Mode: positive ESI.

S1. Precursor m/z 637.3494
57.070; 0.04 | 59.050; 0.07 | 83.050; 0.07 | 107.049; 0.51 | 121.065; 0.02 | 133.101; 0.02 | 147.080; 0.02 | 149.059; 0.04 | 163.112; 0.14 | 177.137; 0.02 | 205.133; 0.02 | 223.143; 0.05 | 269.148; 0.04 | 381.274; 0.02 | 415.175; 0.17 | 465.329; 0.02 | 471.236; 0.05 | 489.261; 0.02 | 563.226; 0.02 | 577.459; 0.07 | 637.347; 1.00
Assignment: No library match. Formula: undetermined. Fragments with one fitting formula: 107.049 C7H7O+, 83.050 C5H7O+, 59.050 C3H7O+, 57.070 C4H9+. RT = 570 s

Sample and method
Acquired on: Q Exactive Plus
Preparation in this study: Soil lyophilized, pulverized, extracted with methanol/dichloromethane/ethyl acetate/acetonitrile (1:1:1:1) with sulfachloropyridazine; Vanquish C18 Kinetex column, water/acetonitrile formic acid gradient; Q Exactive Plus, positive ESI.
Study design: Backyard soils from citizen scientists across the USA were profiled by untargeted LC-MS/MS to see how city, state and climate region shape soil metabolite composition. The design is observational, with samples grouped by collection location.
Run details: state: CA; method: C18 reverse phase, positive mode, Q Exactive Plus; material: backyard soil; setting: city: Ladera Ranch; extract: methanol/dichloromethane/ethyl acetate/acetonitrile 1:1:1:1
Data set: Universtiy of Oklahoma USA soils 2019
